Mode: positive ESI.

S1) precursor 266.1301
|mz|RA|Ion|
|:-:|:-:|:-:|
|70.066|177|C4H8N+|
|72.082|71|C4H10N+|
|98.985|340||
|125.016|450|C7H6Cl+|
|126.128|279|C8H16N+|
|127.014|112||
|138.995|127|C7H4ClO+|
|153.011|53|C8H6ClO+|
|195.057|85|C11H12ClO+ (C4H9N lost)|
|266.131|999|C15H21ClNO+ (precursor)|
Annotation: [M+H]+ of C15H20ClNO; best candidate, uncertain: 1-(4-chlorophenyl)-2-pyrrolidin-1-ylpentan-1-one, CCCC(C(=O)c1ccc(Cl)cc1)N1CCCC1. (p = 0.57). Observed at 6.1 min.
Chance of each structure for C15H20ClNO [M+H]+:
- 1-(4-chlorophenyl)-2-pyrrolidin-1-ylpentan-1-one, CCCC(C(=O)c1ccc(Cl)cc1)N1CCCC1: 0.57
- none of these: 0.43

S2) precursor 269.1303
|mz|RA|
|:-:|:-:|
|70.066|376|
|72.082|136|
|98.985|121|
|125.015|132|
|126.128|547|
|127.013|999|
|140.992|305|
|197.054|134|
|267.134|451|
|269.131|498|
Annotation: Low-mass fragments fit 126.128 C8H16N+, 72.082 C4H10N+, 70.066 C4H8N+. Observed at 6.1 min.

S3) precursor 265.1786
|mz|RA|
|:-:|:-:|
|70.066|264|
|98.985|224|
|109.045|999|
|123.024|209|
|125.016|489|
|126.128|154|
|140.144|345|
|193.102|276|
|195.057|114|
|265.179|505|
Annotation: Tentatively 1-(4-fluorophenyl)-2-pyrrolidin-1-ylhexan-1-one, CCCCC(C(=O)c1ccc(F)cc1)N1CCCC1 or a related isomer (C16H22FNO, [M+H]+). Likely class: Organooxygen compounds. The selected precursor is its M+1 isotope peak. (p = 0.51). Observed at 6.1 min.

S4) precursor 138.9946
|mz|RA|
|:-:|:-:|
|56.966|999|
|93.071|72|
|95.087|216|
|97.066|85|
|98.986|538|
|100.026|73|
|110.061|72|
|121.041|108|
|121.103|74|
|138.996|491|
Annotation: No annotation. Observed at 6.2 min.

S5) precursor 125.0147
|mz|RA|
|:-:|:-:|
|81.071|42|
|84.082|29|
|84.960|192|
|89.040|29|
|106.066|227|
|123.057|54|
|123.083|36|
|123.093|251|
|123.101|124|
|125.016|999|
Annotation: No confident match or formula. Observed at 6.2 min.

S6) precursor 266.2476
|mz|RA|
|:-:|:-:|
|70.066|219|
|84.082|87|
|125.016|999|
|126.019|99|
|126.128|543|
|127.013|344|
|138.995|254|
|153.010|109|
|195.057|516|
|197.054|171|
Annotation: Low-mass fragments fit 126.128 C8H16N+, 84.082 C5H10N+, 70.066 C4H8N+. Observed at 6.2 min.

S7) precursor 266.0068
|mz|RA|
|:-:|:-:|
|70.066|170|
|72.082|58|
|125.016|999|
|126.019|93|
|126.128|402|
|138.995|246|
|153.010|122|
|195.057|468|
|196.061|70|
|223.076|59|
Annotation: Low-mass fragments fit 70.066 C4H8N+. Observed at 6.2 min.

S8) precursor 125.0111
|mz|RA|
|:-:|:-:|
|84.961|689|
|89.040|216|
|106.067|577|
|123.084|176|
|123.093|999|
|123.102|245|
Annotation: Unknown. Observed at 6.2 min.

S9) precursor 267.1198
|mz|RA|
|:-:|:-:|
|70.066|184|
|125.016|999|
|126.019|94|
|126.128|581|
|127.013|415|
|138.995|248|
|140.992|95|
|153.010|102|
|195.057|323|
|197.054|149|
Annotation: Low-mass fragments fit 70.066 C4H8N+. Observed at 6.2 min.

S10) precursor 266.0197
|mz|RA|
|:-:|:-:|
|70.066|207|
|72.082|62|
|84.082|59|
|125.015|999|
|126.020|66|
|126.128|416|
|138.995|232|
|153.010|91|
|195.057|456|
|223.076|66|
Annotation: No annotation. Observed at 6.2 min.

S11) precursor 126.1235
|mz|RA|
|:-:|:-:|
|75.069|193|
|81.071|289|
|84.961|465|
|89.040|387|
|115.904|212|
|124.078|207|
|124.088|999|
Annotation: Unassigned. Observed at 6.2 min.

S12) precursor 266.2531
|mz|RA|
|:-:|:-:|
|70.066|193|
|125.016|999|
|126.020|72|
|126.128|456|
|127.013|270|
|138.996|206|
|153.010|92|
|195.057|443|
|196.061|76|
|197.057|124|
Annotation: Not annotated. Observed at 6.2 min.

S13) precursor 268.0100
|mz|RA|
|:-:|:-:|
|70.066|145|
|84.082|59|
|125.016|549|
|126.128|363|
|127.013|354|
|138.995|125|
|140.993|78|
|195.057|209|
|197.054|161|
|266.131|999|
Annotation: Not annotated. Observed at 6.2 min.

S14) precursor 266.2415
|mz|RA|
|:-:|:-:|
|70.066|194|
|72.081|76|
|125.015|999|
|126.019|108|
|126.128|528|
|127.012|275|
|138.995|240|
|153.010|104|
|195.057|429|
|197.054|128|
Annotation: No confident match or formula. Observed at 6.2 min.

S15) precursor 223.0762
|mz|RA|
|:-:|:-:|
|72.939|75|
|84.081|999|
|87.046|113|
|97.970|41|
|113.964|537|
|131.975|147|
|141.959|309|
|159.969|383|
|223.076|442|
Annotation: Low-mass fragments fit 87.046 C4H7O2+, 84.081 C5H10N+. Observed at 6.2 min.

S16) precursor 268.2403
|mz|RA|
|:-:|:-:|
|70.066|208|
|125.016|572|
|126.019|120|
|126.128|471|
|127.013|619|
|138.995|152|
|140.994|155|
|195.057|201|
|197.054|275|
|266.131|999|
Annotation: Low-mass fragments fit 126.128 C8H16N+, 70.066 C4H8N+. Observed at 6.2 min.

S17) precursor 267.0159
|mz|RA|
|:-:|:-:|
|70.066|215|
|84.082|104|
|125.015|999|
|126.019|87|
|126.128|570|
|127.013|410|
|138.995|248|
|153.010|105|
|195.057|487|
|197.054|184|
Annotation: Unassigned. Observed at 6.2 min.

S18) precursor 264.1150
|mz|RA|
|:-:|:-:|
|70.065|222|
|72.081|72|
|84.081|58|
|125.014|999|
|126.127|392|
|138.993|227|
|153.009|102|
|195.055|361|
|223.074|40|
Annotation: Low-mass fragments fit 126.127 C8H16N+, 84.081 C5H10N+, 72.081 C4H10N+, 70.065 C4H8N+. Observed at 6.2 min.

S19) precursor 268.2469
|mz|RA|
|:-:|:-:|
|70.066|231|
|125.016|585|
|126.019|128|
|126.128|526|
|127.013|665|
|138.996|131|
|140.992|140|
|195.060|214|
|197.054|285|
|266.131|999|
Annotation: No annotation. Observed at 6.3 min.

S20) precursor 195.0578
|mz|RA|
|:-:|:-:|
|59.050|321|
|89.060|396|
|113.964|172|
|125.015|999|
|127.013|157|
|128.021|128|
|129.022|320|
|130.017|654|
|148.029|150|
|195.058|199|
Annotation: Unassigned. Observed at 6.3 min.

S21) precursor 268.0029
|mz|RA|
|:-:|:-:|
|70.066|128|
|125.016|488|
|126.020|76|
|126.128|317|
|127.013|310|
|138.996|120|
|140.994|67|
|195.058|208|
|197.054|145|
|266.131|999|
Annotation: Unassigned. Observed at 6.3 min.

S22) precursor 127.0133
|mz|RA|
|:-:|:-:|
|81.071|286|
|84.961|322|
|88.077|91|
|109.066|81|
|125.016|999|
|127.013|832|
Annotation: Not annotated. Observed at 6.3 min.

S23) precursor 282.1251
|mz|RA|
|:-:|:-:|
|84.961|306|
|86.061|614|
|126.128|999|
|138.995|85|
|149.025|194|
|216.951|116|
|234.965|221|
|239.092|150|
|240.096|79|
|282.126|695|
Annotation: Low-mass fragments fit 126.128 C8H16N+, 86.061 C4H8NO+. Observed at 6.8 min.

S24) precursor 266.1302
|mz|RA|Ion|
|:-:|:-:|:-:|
|70.066|95|C4H8N+|
|98.985|275||
|125.015|589|C7H6Cl+|
|126.128|303|C8H16N+|
|127.012|122||
|138.995|145|C7H4ClO+|
|153.010|61|C8H6ClO+|
|195.057|202|C11H12ClO+ (C4H9N lost)|
|197.054|51||
|266.131|999|C15H21ClNO+ (precursor)|
Annotation: [M+H]+ of C15H20ClNO; best candidate, uncertain: 1-(4-chlorophenyl)-2-pyrrolidin-1-ylpentan-1-one, CCCC(C(=O)c1ccc(Cl)cc1)N1CCCC1. (p = 0.57). Observed at 6.9 min.
Chance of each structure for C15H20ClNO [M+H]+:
- 1-(4-chlorophenyl)-2-pyrrolidin-1-ylpentan-1-one, CCCC(C(=O)c1ccc(Cl)cc1)N1CCCC1: 0.57
- none of these: 0.43

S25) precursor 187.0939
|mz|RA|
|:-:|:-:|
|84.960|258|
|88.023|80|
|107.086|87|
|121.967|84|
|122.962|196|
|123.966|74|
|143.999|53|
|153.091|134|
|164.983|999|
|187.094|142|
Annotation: No annotation. Observed at 7.3 min.

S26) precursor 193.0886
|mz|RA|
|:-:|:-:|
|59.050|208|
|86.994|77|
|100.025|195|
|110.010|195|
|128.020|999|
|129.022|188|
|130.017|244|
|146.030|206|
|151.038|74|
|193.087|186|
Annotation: Low-mass fragments fit 59.050 C3H7O+. Observed at 7.6 min.

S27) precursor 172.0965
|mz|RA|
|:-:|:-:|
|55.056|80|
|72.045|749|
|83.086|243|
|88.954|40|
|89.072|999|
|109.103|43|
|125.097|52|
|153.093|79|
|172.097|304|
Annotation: Best ion formula, uncertain: C8H14NO3+. Observed at 7.8 min.

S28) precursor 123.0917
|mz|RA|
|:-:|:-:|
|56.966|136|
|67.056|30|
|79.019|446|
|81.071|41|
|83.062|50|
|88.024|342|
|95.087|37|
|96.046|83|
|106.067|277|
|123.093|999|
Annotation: Best ion formula, uncertain: C7H11N2+. The call may need more than this one scan. Observed at 8.0 min.

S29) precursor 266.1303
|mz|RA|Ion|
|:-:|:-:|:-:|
|59.051|147|C3H7O+|
|70.067|92|C4H8N+|
|90.978|90||
|98.985|809||
|125.016|531|C7H6Cl+|
|126.128|276|C8H16N+|
|127.013|126||
|138.997|148||
|195.057|223|C11H12ClO+ (C4H9N lost)|
|266.131|999|C15H21ClNO+ (precursor)|
Annotation: Composition C15H21ClNO+; not identified further. (p = 0.94). Observed at 8.2 min.

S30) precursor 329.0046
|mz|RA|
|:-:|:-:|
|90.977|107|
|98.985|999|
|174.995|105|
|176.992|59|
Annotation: Likely inorganic or metal-containing ion. (p = 0.80). Observed at 8.4 min.

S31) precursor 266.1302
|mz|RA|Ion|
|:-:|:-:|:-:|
|57.071|91|C4H9+|
|59.050|177|C3H7O+|
|90.978|130||
|98.985|999||
|125.016|588|C7H6Cl+|
|126.128|283|C8H16N+|
|127.014|100||
|138.996|129|C7H4ClO+|
|195.057|228|C11H12ClO+ (C4H9N lost)|
|266.131|926|C15H21ClNO+ (precursor)|
Annotation: Composition C15H21ClNO+; not identified further. (p = 0.94). Observed at 8.7 min.

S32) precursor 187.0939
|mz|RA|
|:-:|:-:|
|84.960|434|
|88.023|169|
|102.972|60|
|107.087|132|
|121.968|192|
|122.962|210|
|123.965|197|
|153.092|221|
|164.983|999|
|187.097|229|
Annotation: No annotation. Observed at 9.3 min.

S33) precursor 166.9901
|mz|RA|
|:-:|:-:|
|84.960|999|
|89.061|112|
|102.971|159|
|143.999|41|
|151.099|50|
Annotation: Likely inorganic or metal-containing ion. (p = 0.80). Observed at 9.4 min.

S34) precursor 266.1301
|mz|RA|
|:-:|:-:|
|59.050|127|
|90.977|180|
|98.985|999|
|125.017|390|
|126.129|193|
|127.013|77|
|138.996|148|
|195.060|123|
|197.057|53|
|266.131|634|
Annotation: Composition C15H21ClNO+; not identified further. Observed at 9.4 min.

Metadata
Source given for the study: Law enforcement seizures, Powder
Study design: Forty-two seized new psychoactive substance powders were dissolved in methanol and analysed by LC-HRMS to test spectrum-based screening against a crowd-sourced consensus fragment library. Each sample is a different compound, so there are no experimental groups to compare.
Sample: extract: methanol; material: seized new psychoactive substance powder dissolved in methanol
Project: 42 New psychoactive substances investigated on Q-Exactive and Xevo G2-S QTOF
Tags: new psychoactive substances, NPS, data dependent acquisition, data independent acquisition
